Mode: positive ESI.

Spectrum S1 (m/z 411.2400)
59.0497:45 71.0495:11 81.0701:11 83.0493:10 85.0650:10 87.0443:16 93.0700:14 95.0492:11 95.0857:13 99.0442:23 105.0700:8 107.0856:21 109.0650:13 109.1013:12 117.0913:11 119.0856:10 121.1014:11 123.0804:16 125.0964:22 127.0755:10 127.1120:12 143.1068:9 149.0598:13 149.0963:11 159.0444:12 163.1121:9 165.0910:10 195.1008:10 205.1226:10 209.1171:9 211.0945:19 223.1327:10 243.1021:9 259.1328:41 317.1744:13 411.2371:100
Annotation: Best ion formula, uncertain: C22H35O7+. (p = 0.63). RT 3.1 min.
Fragment ions: m/z 411.2371 C22H35O7+ precursor | m/z 317.1744 C19H25O4+ | m/z 223.1327 C13H19O3+ | m/z 209.1171 C12H17O3+ | m/z 205.1226 C13H17O2+ | m/z 195.1008 C11H15O3+ | m/z 165.0910 C10H13O2+ | m/z 163.1121 C11H15O+ | m/z 159.0444 C10H7O2+ | m/z 149.0963 C10H13O+ | m/z 149.0598 C9H9O2+ | m/z 143.1068 C8H15O2+ | m/z 127.1120 C8H15O+ | m/z 127.0755 C7H11O2+ | m/z 125.0964 C8H13O+ | m/z 123.0804 C8H11O+ | m/z 121.1014 C9H13+ | m/z 119.0856 C9H11+ | m/z 117.0913 C6H13O2+ | m/z 109.1013 C8H13+ | m/z 109.0650 C7H9O+ | m/z 107.0856 C8H11+ | m/z 105.0700 C8H9+ | m/z 99.0442 C5H7O2+ | m/z 95.0857 C7H11+ | m/z 95.0492 C6H7O+ | m/z 93.0700 C7H9+ | m/z 87.0443 C4H7O2+ | m/z 85.0650 C5H9O+ | m/z 83.0493 C5H7O+ | m/z 81.0701 C6H9+ | m/z 71.0495 C4H7O+ | m/z 59.0497 C3H7O+

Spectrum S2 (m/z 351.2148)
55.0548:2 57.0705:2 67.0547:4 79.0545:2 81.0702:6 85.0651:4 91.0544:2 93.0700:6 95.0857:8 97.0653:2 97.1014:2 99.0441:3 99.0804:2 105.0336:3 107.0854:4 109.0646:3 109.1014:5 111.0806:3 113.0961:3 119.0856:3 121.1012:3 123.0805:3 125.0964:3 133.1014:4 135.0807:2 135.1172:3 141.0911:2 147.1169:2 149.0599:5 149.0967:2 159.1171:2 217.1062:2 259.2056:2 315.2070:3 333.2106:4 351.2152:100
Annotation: Best ion formula, uncertain: C18H32NaO5+. (p = 0.56). RT 3.1 min.
Fragment ions: m/z 351.2152 C18H32NaO5+ precursor | m/z 259.2056 C18H27O+ | m/z 159.1171 C12H15+ | m/z 149.0967 C10H13O+ | m/z 149.0599 C9H9O2+ | m/z 147.1169 C11H15+ | m/z 141.0911 C8H13O2+ | m/z 135.1172 C10H15+ | m/z 135.0807 C9H11O+ | m/z 133.1014 C10H13+ | m/z 125.0964 C8H13O+ | m/z 123.0805 C8H11O+ | m/z 121.1012 C9H13+ | m/z 119.0856 C9H11+ | m/z 113.0961 C7H13O+ | m/z 111.0806 C7H11O+ | m/z 109.1014 C8H13+ | m/z 109.0646 C7H9O+ | m/z 107.0854 C8H11+ | m/z 105.0336 C7H5O+ | m/z 99.0804 C6H11O+ | m/z 99.0441 C5H7O2+ | m/z 97.1014 C7H13+ | m/z 97.0653 C6H9O+ | m/z 95.0857 C7H11+ | m/z 93.0700 C7H9+ | m/z 91.0544 C7H7+ | m/z 85.0651 C5H9O+ | m/z 81.0702 C6H9+ | m/z 79.0545 C6H7+ | m/z 67.0547 C5H7+ | m/z 57.0705 C4H9+ | m/z 55.0548 C4H7+

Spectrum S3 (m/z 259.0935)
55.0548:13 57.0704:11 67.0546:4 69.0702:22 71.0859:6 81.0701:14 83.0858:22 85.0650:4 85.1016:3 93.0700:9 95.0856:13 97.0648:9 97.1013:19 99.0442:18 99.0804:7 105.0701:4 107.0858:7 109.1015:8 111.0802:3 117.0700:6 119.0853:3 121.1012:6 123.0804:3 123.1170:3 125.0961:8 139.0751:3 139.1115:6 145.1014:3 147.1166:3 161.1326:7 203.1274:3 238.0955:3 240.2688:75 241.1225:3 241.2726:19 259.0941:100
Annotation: Ion C13H16NaO4+, likely [M+Na]+ of C13H16O4; structure open. (p = 0.84). RT 3.1 min.
Fragment ions: m/z 259.0941 C13H16NaO4+ precursor | m/z 145.1014 C11H13+ | m/z 139.1115 C9H15O+ | m/z 125.0961 C8H13O+ | m/z 121.1012 C9H13+ | m/z 119.0853 C9H11+ | m/z 117.0700 C9H9+ | m/z 109.1015 C8H13+ | m/z 107.0858 C8H11+ | m/z 105.0701 C8H9+ | m/z 99.0804 C6H11O+ | m/z 99.0442 C5H7O2+ | m/z 97.1013 C7H13+ | m/z 97.0648 C6H9O+ | m/z 95.0856 C7H11+ | m/z 93.0700 C7H9+ | m/z 85.1016 C6H13+ | m/z 85.0650 C5H9O+ | m/z 83.0858 C6H11+ | m/z 81.0701 C6H9+ | m/z 71.0859 C5H11+ | m/z 69.0702 C5H9+ | m/z 67.0546 C5H7+ | m/z 57.0704 C4H9+ | m/z 55.0548 C4H7+

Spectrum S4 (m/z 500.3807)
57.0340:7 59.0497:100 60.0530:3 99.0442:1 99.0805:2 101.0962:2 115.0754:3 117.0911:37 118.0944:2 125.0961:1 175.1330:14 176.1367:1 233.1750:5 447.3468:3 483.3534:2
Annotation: Likely PPG (8), CC(O)COC(C)COC(C)COC(C)COC(C)COC(C)COC(C)COC(C)CO (C24H50O9, [M+NH4]+). Likely class: Organooxygen compounds. (p = 0.72). RT 3.1 min.
Possible structures for C24H50O9 [M+NH4]+ (probability): PPG (8), CC(O)COC(C)COC(C)COC(C)COC(C)COC(C)COC(C)COC(C)CO 72% | CC(O)COC(C)COC(C)COC(C)COCC(C)OCC(C)OCC(C)OCC(C)O 6% | other 22%
Fragment ions: m/z 233.1750 C12H25O4+ | m/z 175.1330 C9H19O3+ | m/z 117.0911 C6H13O2+ | m/z 59.0497 C3H7O+ | m/z 57.0340 C3H5O+

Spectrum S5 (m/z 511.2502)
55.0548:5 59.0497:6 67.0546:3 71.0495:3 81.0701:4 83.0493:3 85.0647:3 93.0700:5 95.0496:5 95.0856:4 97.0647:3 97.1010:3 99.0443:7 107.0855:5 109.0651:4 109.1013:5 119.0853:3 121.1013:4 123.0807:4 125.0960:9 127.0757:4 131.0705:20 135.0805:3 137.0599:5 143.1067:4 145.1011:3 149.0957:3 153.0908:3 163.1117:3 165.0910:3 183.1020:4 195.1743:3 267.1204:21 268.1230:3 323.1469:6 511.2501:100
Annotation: Best ion formula, uncertain: C24H40NaO10+. Another ion of the same compound would help confirm this. (p = 0.79). RT 3.1 min.
Fragment ions: m/z 511.2501 C24H40NaO10+ precursor | m/z 323.1469 C15H24NaO6+ | m/z 267.1204 C12H20NaO5+ | m/z 195.1743 C13H23O+ | m/z 183.1020 C10H15O3+ | m/z 165.0910 C10H13O2+ | m/z 163.1117 C11H15O+ | m/z 153.0908 C9H13O2+ | m/z 149.0957 C10H13O+ | m/z 145.1011 C11H13+ | m/z 143.1067 C8H15O2+ | m/z 137.0599 C8H9O2+ | m/z 135.0805 C9H11O+ | m/z 131.0705 C6H11O3+ | m/z 127.0757 C7H11O2+ | m/z 125.0960 C8H13O+ | m/z 123.0807 C8H11O+ | m/z 121.1013 C9H13+ | m/z 119.0853 C9H11+ | m/z 109.1013 C8H13+ | m/z 109.0651 C7H9O+ | m/z 107.0855 C8H11+ | m/z 99.0443 C5H7O2+ | m/z 97.1010 C7H13+ | m/z 97.0647 C6H9O+ | m/z 95.0856 C7H11+ | m/z 95.0496 C6H7O+ | m/z 93.0700 C7H9+ | m/z 85.0647 C5H9O+ | m/z 83.0493 C5H7O+ | m/z 81.0701 C6H9+ | m/z 71.0495 C4H7O+ | m/z 67.0546 C5H7+ | m/z 59.0497 C3H7O+ | m/z 55.0548 C4H7+

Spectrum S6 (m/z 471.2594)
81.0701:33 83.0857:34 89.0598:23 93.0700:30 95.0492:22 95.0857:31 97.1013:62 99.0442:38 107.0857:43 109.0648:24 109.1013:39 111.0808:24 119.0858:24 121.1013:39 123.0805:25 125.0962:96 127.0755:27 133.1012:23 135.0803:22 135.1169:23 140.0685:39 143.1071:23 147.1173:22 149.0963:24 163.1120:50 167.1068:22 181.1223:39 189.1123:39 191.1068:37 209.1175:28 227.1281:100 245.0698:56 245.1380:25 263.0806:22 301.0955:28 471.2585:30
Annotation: Best ion formula, uncertain: C24H39O9+. (p = 0.88). RT 3.1 min.
Fragment ions: m/z 471.2585 C24H39O9+ precursor | m/z 245.1380 C12H21O5+ | m/z 227.1281 C12H19O4+ | m/z 209.1175 C12H17O3+ | m/z 191.1068 C12H15O2+ | m/z 189.1123 C9H17O4+ | m/z 181.1223 C11H17O2+ | m/z 167.1068 C10H15O2+ | m/z 163.1120 C11H15O+ | m/z 149.0963 C10H13O+ | m/z 147.1173 C11H15+ | m/z 143.1071 C8H15O2+ | m/z 135.1169 C10H15+ | m/z 135.0803 C9H11O+ | m/z 133.1012 C10H13+ | m/z 127.0755 C7H11O2+ | m/z 125.0962 C8H13O+ | m/z 123.0805 C8H11O+ | m/z 121.1013 C9H13+ | m/z 119.0858 C9H11+ | m/z 111.0808 C7H11O+ | m/z 109.1013 C8H13+ | m/z 109.0648 C7H9O+ | m/z 107.0857 C8H11+ | m/z 99.0442 C5H7O2+ | m/z 97.1013 C7H13+ | m/z 95.0857 C7H11+ | m/z 95.0492 C6H7O+ | m/z 93.0700 C7H9+ | m/z 89.0598 C4H9O2+ | m/z 83.0857 C6H11+ | m/z 81.0701 C6H9+

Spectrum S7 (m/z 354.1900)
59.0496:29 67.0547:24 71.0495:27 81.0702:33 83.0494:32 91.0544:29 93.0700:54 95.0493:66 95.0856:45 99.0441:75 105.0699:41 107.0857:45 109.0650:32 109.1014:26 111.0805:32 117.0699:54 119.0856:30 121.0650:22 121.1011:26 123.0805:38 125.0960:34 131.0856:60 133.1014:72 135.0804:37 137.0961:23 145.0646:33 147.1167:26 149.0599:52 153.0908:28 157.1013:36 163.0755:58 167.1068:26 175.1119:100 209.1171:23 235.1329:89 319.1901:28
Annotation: The ion is C18H28NO6+. This scan alone may not settle the call. (p = 0.91). RT 3.1 min.
Fragment ions: m/z 235.1329 C14H19O3+ | m/z 209.1171 C12H17O3+ | m/z 175.1119 C12H15O+ | m/z 167.1068 C10H15O2+ | m/z 163.0755 C10H11O2+ | m/z 157.1013 C12H13+ | m/z 153.0908 C9H13O2+ | m/z 149.0599 C9H9O2+ | m/z 147.1167 C11H15+ | m/z 145.0646 C10H9O+ | m/z 137.0961 C9H13O+ | m/z 135.0804 C9H11O+ | m/z 133.1014 C10H13+ | m/z 131.0856 C10H11+ | m/z 125.0960 C8H13O+ | m/z 123.0805 C8H11O+ | m/z 121.1011 C9H13+ | m/z 121.0650 C8H9O+ | m/z 119.0856 C9H11+ | m/z 117.0699 C9H9+ | m/z 111.0805 C7H11O+ | m/z 109.1014 C8H13+ | m/z 109.0650 C7H9O+ | m/z 107.0857 C8H11+ | m/z 105.0699 C8H9+ | m/z 99.0441 C5H7O2+ | m/z 95.0856 C7H11+ | m/z 95.0493 C6H7O+ | m/z 93.0700 C7H9+ | m/z 91.0544 C7H7+ | m/z 83.0494 C5H7O+ | m/z 81.0702 C6H9+ | m/z 71.0495 C4H7O+ | m/z 67.0547 C5H7+ | m/z 59.0496 C3H7O+

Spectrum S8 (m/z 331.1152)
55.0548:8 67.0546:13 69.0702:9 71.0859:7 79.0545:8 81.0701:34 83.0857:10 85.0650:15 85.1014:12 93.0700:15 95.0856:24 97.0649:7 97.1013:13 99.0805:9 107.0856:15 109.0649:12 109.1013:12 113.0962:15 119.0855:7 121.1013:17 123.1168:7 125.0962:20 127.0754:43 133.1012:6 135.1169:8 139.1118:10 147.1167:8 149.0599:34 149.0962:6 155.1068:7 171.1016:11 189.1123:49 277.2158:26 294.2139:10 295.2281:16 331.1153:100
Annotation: Ion C16H20NaO6+, likely [M+Na]+ of C16H20O6; structure open. Likely class: Benzene and substituted derivatives. Another ion of the same compound would help confirm this. (p = 0.90). RT 3.1 min.
Fragment ions: m/z 331.1153 C16H20NaO6+ precursor | m/z 189.1123 C9H17O4+ | m/z 171.1016 C9H15O3+ | m/z 155.1068 C9H15O2+ | m/z 149.0962 C10H13O+ | m/z 149.0599 C9H9O2+ | m/z 147.1167 C11H15+ | m/z 139.1118 C9H15O+ | m/z 135.1169 C10H15+ | m/z 133.1012 C10H13+ | m/z 127.0754 C7H11O2+ | m/z 125.0962 C8H13O+ | m/z 123.1168 C9H15+ | m/z 121.1013 C9H13+ | m/z 119.0855 C9H11+ | m/z 113.0962 C7H13O+ | m/z 109.1013 C8H13+ | m/z 109.0649 C7H9O+ | m/z 107.0856 C8H11+ | m/z 99.0805 C6H11O+ | m/z 97.1013 C7H13+ | m/z 97.0649 C6H9O+ | m/z 95.0856 C7H11+ | m/z 93.0700 C7H9+ | m/z 85.1014 C6H13+ | m/z 85.0650 C5H9O+ | m/z 83.0857 C6H11+ | m/z 81.0701 C6H9+ | m/z 79.0545 C6H7+ | m/z 71.0859 C5H11+ | m/z 69.0702 C5H9+ | m/z 67.0546 C5H7+ | m/z 55.0548 C4H7+

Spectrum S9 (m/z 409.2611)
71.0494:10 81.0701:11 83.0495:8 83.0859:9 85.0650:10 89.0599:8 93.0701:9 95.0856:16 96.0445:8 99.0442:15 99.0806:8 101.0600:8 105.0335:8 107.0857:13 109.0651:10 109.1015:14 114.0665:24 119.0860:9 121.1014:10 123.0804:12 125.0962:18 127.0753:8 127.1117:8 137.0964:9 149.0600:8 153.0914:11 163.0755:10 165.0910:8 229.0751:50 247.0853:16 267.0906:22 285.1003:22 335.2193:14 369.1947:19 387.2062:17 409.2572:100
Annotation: By mass alone: 137.0964 C9H13O+, 121.1014 C9H13+, 119.0860 C9H11+, 109.1015 C8H13+, 109.0651 C7H9O+, 107.0857 C8H11+, 95.0856 C7H11+, 93.0701 C7H9+, 89.0599 C4H9O2+, 83.0859 C6H11+, 83.0495 C5H7O+, 81.0701 C6H9+, 71.0494 C4H7O+. Commonly read as 89.0599 (polyethylene glycol unit), though other structures fit. No formula scored well. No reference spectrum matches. RT 3.1 min.

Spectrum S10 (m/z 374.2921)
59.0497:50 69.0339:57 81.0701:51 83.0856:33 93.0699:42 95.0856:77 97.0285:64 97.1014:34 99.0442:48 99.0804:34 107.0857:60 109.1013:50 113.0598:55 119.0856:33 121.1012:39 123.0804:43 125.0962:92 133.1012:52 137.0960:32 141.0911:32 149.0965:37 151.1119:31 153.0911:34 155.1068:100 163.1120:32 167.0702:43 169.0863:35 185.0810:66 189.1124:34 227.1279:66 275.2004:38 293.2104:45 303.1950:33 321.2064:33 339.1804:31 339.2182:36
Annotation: Best ion formula, uncertain: C20H40NO5+. (p = 0.56). RT 3.1 min.
Fragment ions: m/z 293.2104 C18H29O3+ | m/z 275.2004 C18H27O2+ | m/z 189.1124 C9H17O4+ | m/z 185.0810 C9H13O4+ | m/z 169.0863 C9H13O3+ | m/z 167.0702 C9H11O3+ | m/z 163.1120 C11H15O+ | m/z 155.1068 C9H15O2+ | m/z 153.0911 C9H13O2+ | m/z 151.1119 C10H15O+ | m/z 149.0965 C10H13O+ | m/z 141.0911 C8H13O2+ | m/z 137.0960 C9H13O+ | m/z 133.1012 C10H13+ | m/z 125.0962 C8H13O+ | m/z 123.0804 C8H11O+ | m/z 121.1012 C9H13+ | m/z 119.0856 C9H11+ | m/z 113.0598 C6H9O2+ | m/z 109.1013 C8H13+ | m/z 107.0857 C8H11+ | m/z 99.0804 C6H11O+ | m/z 99.0442 C5H7O2+ | m/z 97.1014 C7H13+ | m/z 97.0285 C5H5O2+ | m/z 95.0856 C7H11+ | m/z 93.0699 C7H9+ | m/z 83.0856 C6H11+ | m/z 81.0701 C6H9+ | m/z 69.0339 C4H5O+ | m/z 59.0497 C3H7O+

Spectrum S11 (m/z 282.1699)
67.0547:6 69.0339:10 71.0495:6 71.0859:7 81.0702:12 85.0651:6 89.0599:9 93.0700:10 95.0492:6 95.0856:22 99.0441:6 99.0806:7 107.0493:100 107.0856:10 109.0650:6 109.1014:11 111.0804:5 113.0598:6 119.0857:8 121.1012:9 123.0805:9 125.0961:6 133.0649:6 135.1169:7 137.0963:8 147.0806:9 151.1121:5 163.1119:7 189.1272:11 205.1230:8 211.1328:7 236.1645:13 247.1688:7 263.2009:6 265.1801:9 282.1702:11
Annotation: Ion C15H24NO4+, likely [M+NH4]+ of C15H20O4; structure open. (p = 0.74). RT 3.2 min.
Fragment ions: m/z 282.1702 C15H24NO4+ precursor | m/z 236.1645 C14H22NO2+ | m/z 211.1328 C12H19O3+ | m/z 205.1230 C13H17O2+ | m/z 189.1272 C13H17O+ | m/z 163.1119 C11H15O+ | m/z 151.1121 C10H15O+ | m/z 147.0806 C10H11O+ | m/z 137.0963 C9H13O+ | m/z 135.1169 C10H15+ | m/z 133.0649 C9H9O+ | m/z 125.0961 C8H13O+ | m/z 123.0805 C8H11O+ | m/z 121.1012 C9H13+ | m/z 119.0857 C9H11+ | m/z 113.0598 C6H9O2+ | m/z 111.0804 C7H11O+ | m/z 109.1014 C8H13+ | m/z 109.0650 C7H9O+ | m/z 107.0856 C8H11+ | m/z 107.0493 C7H7O+ | m/z 99.0806 C6H11O+ | m/z 99.0441 C5H7O2+ | m/z 95.0856 C7H11+ | m/z 95.0492 C6H7O+ | m/z 93.0700 C7H9+ | m/z 85.0651 C5H9O+ | m/z 81.0702 C6H9+ | m/z 71.0859 C5H11+ | m/z 71.0495 C4H7O+ | m/z 69.0339 C4H5O+ | m/z 67.0547 C5H7+

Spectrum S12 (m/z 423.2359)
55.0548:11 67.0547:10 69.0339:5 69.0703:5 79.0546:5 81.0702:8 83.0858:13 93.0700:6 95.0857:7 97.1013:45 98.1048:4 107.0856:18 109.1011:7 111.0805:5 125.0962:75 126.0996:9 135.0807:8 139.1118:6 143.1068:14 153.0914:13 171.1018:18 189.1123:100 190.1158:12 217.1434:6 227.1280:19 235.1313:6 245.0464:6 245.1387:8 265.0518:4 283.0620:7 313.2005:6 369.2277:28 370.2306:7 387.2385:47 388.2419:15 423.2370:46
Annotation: Best ion formula, uncertain: C21H36NaO7+. This scan alone may not settle the call. (p = 0.73). RT 3.2 min.
Fragment ions: m/z 423.2370 C21H36NaO7+ precursor | m/z 387.2385 C20H35O7+ | m/z 369.2277 C20H33O6+ | m/z 245.1387 C12H21O5+ | m/z 235.1313 C12H20NaO3+ | m/z 227.1280 C12H19O4+ | m/z 217.1434 C11H21O4+ | m/z 189.1123 C9H17O4+ | m/z 171.1018 C9H15O3+ | m/z 153.0914 C9H13O2+ | m/z 143.1068 C8H15O2+ | m/z 139.1118 C9H15O+ | m/z 135.0807 C9H11O+ | m/z 125.0962 C8H13O+ | m/z 111.0805 C7H11O+ | m/z 109.1011 C8H13+ | m/z 107.0856 C8H11+ | m/z 97.1013 C7H13+ | m/z 95.0857 C7H11+ | m/z 93.0700 C7H9+ | m/z 83.0858 C6H11+ | m/z 81.0702 C6H9+ | m/z 79.0546 C6H7+ | m/z 69.0703 C5H9+ | m/z 69.0339 C4H5O+ | m/z 67.0547 C5H7+ | m/z 55.0548 C4H7+

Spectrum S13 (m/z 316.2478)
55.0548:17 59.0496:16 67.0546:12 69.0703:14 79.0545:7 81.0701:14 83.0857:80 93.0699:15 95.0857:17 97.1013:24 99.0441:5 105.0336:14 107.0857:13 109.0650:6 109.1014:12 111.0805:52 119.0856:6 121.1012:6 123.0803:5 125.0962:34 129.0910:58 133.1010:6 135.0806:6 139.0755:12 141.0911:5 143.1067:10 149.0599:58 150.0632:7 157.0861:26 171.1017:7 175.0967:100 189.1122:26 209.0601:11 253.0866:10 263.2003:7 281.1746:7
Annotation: The ion is C17H34NO4+. This scan alone may not settle the call. (p = 0.94). RT 3.2 min.
Fragment ions: m/z 263.2003 C17H27O2+ | m/z 189.1122 C9H17O4+ | m/z 175.0967 C8H15O4+ | m/z 171.1017 C9H15O3+ | m/z 157.0861 C8H13O3+ | m/z 149.0599 C9H9O2+ | m/z 143.1067 C8H15O2+ | m/z 141.0911 C8H13O2+ | m/z 139.0755 C8H11O2+ | m/z 135.0806 C9H11O+ | m/z 133.1010 C10H13+ | m/z 129.0910 C7H13O2+ | m/z 125.0962 C8H13O+ | m/z 123.0803 C8H11O+ | m/z 121.1012 C9H13+ | m/z 119.0856 C9H11+ | m/z 111.0805 C7H11O+ | m/z 109.1014 C8H13+ | m/z 109.0650 C7H9O+ | m/z 107.0857 C8H11+ | m/z 105.0336 C7H5O+ | m/z 99.0441 C5H7O2+ | m/z 97.1013 C7H13+ | m/z 95.0857 C7H11+ | m/z 93.0699 C7H9+ | m/z 83.0857 C6H11+ | m/z 81.0701 C6H9+ | m/z 79.0545 C6H7+ | m/z 69.0703 C5H9+ | m/z 67.0546 C5H7+ | m/z 59.0496 C3H7O+ | m/z 55.0548 C4H7+

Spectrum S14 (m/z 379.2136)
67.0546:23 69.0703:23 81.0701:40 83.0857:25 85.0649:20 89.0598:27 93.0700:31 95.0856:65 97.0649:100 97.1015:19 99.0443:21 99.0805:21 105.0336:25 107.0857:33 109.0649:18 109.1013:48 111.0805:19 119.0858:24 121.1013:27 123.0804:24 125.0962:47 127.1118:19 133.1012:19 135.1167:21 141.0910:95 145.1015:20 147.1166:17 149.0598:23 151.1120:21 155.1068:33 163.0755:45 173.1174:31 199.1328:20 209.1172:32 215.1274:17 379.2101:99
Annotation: Ion C21H31O6+, likely [M+H]+ of C21H30O6; structure open. (p = 0.77). RT 3.2 min.
Fragment ions: m/z 379.2101 C21H31O6+ precursor | m/z 215.1274 C11H19O4+ | m/z 209.1172 C12H17O3+ | m/z 199.1328 C11H19O3+ | m/z 173.1174 C9H17O3+ | m/z 163.0755 C10H11O2+ | m/z 155.1068 C9H15O2+ | m/z 151.1120 C10H15O+ | m/z 149.0598 C9H9O2+ | m/z 147.1166 C11H15+ | m/z 145.1015 C11H13+ | m/z 141.0910 C8H13O2+ | m/z 135.1167 C10H15+ | m/z 133.1012 C10H13+ | m/z 127.1118 C8H15O+ | m/z 125.0962 C8H13O+ | m/z 123.0804 C8H11O+ | m/z 121.1013 C9H13+ | m/z 119.0858 C9H11+ | m/z 111.0805 C7H11O+ | m/z 109.1013 C8H13+ | m/z 109.0649 C7H9O+ | m/z 107.0857 C8H11+ | m/z 105.0336 C7H5O+ | m/z 99.0805 C6H11O+ | m/z 99.0443 C5H7O2+ | m/z 97.1015 C7H13+ | m/z 97.0649 C6H9O+ | m/z 95.0856 C7H11+ | m/z 93.0700 C7H9+ | m/z 85.0649 C5H9O+ | m/z 83.0857 C6H11+ | m/z 81.0701 C6H9+ | m/z 69.0703 C5H9+ | m/z 67.0546 C5H7+

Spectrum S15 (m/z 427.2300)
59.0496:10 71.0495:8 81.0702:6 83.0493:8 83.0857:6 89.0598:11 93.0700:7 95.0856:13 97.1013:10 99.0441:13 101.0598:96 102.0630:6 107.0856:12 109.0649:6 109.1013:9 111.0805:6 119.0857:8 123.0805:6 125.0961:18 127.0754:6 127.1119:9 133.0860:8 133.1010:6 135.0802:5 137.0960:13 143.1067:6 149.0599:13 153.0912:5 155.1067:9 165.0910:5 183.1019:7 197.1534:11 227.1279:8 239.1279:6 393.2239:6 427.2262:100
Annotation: By mass alone: 133.1010 C10H13+, 119.0857 C9H11+, 109.1013 C8H13+, 107.0856 C8H11+, 97.1013 C7H13+, 95.0856 C7H11+, 93.0700 C7H9+, 89.0598 C4H9O2+, 83.0857 C6H11+, 81.0702 C6H9+, 71.0495 C4H7O+, 59.0496 C3H7O+. Formula candidates: C26H35O3S+, score 0.20. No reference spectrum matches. RT 3.2 min.

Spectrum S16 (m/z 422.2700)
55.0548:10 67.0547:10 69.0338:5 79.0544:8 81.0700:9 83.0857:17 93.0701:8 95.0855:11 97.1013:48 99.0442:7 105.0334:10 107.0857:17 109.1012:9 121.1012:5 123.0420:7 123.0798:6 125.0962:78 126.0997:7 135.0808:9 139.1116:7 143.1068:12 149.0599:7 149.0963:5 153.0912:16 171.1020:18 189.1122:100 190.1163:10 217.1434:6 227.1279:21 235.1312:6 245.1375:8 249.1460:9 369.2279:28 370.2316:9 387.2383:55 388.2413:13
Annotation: By mass alone: 135.0808 C9H11O+, 121.1012 C9H13+, 109.1012 C8H13+, 107.0857 C8H11+, 97.1013 C7H13+, 95.0855 C7H11+, 93.0701 C7H9+, 83.0857 C6H11+, 81.0700 C6H9+, 79.0544 C6H7+, 69.0338 C4H5O+, 67.0547 C5H7+, 55.0548 C4H7+. No formula scored well. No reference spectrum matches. RT 3.2 min.

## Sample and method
Species: Homo sapiens
MS platform: Q Exactive
Time: day 1
Extract: ethanol-water (9:1)
Material: feces
Method: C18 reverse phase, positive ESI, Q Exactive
Tags: SEED, untargeted metabolomics, fecal
MassIVE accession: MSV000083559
